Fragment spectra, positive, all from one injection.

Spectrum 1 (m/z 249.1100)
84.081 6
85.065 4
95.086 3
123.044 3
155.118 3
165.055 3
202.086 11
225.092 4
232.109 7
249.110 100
Low-mass fragments fit 155.118 C8H15N2O+, 95.086 C7H11+, 85.065 C5H9O+, 84.081 C5H10N+. Commonly read as 84.081 (lysine or pipecolate immonium), though other structures fit. Formula: undetermined. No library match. tR 2.2 min.

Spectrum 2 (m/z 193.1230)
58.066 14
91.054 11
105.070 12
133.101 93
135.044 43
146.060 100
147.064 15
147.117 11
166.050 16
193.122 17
The ion is C12H17O2+. tR 2.1 min.
Fragment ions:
- 91.054 C7H7+
- 105.070 C8H9+ (loss of C4H8O2)
- 135.044 C8H7O2+ (loss of C4H10)
- 147.117 C11H15+ (loss of CH2O2)
- 193.122 C12H17O2+ (precursor)

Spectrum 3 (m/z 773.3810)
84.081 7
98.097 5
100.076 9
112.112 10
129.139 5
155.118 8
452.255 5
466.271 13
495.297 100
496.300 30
Low-mass fragments fit 112.112 C7H14N+, 84.081 C5H10N+. Formula: undetermined. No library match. tR 2.1 min.

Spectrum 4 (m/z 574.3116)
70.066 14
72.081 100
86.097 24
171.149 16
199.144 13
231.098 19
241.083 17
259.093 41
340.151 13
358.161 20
Low-mass fragments fit 86.097 C5H12N+, 72.081 C4H10N+, 70.066 C4H8N+. Commonly read as 86.097 (leucine or isoleucine immonium), though other structures fit. Formula: undetermined. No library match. tR 2.1 min.

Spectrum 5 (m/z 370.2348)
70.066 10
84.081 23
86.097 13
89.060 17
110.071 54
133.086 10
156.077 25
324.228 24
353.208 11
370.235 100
Best ion formula, uncertain: C18H32N3O5+. A better scan would help confirm this. tR 2.1 min.
Fragment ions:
- 70.066 C4H8N+
- 84.081 C5H10N+
- 86.097 C5H12N+
- 110.071 C5H8N3+
- 156.077 C6H10N3O2+
- 324.228 C17H30N3O3+ (loss of CH2O2)
- 353.208 C18H29N2O5+ (loss of NH3)
- 370.235 C18H32N3O5+ (precursor)

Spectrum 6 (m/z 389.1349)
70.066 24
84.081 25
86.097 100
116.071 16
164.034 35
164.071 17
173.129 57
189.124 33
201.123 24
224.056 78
Candidate ion formulas, none certain: C19H21N2O7+, score 0.56. Top candidate: [M+H]+ of C19H20N2O7. Assuming C19H21N2O7+: main product ions: 224.056 C10H10NO5+, 164.071 C9H10NO2+, 164.034 C8H6NO3+, 116.071 C5H10NO2+, 86.097 C5H12N+, 84.081 C5H10N+, 70.066 C4H8N+. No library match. tR 2.2 min.

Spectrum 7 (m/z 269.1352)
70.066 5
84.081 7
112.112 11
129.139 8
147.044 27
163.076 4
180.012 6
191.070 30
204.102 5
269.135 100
Low-mass fragments fit 70.066 C4H8N+. Commonly read as 70.066 (proline immonium), though other structures fit. Formula: undetermined. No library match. tR 2.2 min.

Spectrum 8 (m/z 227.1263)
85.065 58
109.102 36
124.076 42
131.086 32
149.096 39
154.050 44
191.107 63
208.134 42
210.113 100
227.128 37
Low-mass fragments fit 109.102 C8H13+. Formula: undetermined. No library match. tR 2.1 min.

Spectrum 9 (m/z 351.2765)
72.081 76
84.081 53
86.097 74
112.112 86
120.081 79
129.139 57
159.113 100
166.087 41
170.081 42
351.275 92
Best ion formula, uncertain: C19H35N4O2+. A better scan would help confirm this. tR 2.1 min.
Fragment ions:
- 72.081 C4H10N+
- 84.081 C5H10N+
- 86.097 C5H12N+
- 112.112 C7H14N+
- 120.081 C8H10N+
- 129.139 C7H17N2+
- 159.113 C7H15N2O2+
- 166.087 C9H12NO2+
- 351.275 C19H35N4O2+ (precursor)
Candidates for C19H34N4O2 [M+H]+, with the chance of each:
- NCCCNCCCCNCCCNC(=O)CCc1ccc(O)cc1: 29%
- NCCCNCCCCNCCCNC(=O)CCc1ccccc1O: 4%
- NCCCNCCCCNCCCNC(=O)CCc1cccc(O)c1: 3%
- something else: 64%

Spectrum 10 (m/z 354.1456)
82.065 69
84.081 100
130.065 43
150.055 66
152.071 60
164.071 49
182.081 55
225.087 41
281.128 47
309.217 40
[M+H]+ of C19H19N3O4; best candidate, uncertain: Cc1ncc(CO)c(C2NC(C(=O)O)Cc3c2[nH]c2ccccc32)c1O. tR 2.1 min.
Fragment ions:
- 82.065 C5H8N+
- 84.081 C5H10N+
- 130.065 C9H8N+
- 150.055 C8H8NO2+
- 152.071 C8H10NO2+
- 164.071 C9H10NO2+
- 182.081 C9H12NO3+
- 225.087 C10H13N2O4+
- 281.128 C17H17N2O2+ (loss of C2H3NO2)
Candidates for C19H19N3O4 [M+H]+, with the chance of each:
- Cc1ncc(CO)c(C2NC(C(=O)O)Cc3c2[nH]c2ccccc32)c1O: 53%
- something else: 47%

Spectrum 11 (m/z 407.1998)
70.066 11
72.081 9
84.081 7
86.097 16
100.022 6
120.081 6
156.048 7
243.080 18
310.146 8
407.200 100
Candidate ion formulas, none certain: C21H31N2O4S+, score 0.65. Assuming C21H31N2O4S+: assigned ions: 310.146 C16H24NO3S+, 243.080 C10H15N2O3S+, 156.048 C7H10NOS+, 120.081 C8H10N+, 100.022 C4H6NS+, 86.097 C5H12N+, 84.081 C5H10N+, 72.081 C4H10N+, 70.066 C4H8N+. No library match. tR 2.1 min.

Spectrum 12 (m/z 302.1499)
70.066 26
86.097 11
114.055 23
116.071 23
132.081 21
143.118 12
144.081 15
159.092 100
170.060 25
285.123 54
[M+H]+ of C16H19N3O3; probably trp-pro, NC(Cc1c[nH]c2ccccc12)C(=O)N1CCCC1C(=O)O or a near isomer. tR 2.1 min.
Fragment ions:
- 70.066 C4H8N+
- 86.097 C5H12N+
- 114.055 C5H8NO2+
- 116.071 C5H10NO2+
- 132.081 C9H10N+
- 143.118 C7H15N2O+
- 144.081 C10H10N+
- 159.092 C10H11N2+
- 170.060 C11H8NO+
- 285.123 C16H17N2O3+ (loss of NH3)
Candidates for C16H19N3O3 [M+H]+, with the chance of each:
- trp-pro, NC(Cc1c[nH]c2ccccc12)C(=O)N1CCCC1C(=O)O: 81%
- something else: 19%

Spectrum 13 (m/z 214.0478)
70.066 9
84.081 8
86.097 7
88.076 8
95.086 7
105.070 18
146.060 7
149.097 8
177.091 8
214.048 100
Likely formula C10H9NO3 ([M+Na]+, ion C10H9NNaO3+). tR 2.1 min.

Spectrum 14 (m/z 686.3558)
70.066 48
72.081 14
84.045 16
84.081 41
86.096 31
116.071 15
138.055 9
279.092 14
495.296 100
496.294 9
Low-mass fragments fit 116.071 C5H10NO2+, 86.096 C5H12N+, 84.081 C5H10N+, 84.045 C4H6NO+, 72.081 C4H10N+, 70.066 C4H8N+. Commonly read as 86.096 (leucine or isoleucine immonium), 84.081 (lysine or pipecolate immonium), 84.045 (glutamate or glutamine fragment), though other structures fit. Formula: undetermined. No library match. tR 2.0 min.

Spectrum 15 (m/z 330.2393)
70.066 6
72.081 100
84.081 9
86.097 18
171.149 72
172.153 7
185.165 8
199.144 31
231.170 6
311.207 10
Likely formula C16H31N3O4 ([M+H]+, ion C16H32N3O4+). tR 2.1 min.
Fragment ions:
- 70.066 C4H8N+
- 72.081 C4H10N+
- 84.081 C5H10N+
- 86.097 C5H12N+
- 171.149 C9H19N2O+
- 185.165 C10H21N2O+
- 199.144 C10H19N2O2+
- 231.170 C11H23N2O3+ (loss of C5H9NO)
Candidates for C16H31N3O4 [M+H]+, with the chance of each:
- Val-Val-Leu, CC(C)CC(NC(=O)C(NC(=O)C(N)C(C)C)C(C)C)C(=O)O: 29%
- Val-Val-Ile, CCC(C)C(NC(=O)C(NC(=O)C(N)C(C)C)C(C)C)C(=O)O: 18%
- something else: 53%

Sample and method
Source: Mus musculus
MS platform: Q Exactive
Method: C18 UHPLC, Q Exactive, positive mode
Strain: C57BL/6N
Material: feces
Title: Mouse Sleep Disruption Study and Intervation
Keywords: Sleep Disruption
MassIVE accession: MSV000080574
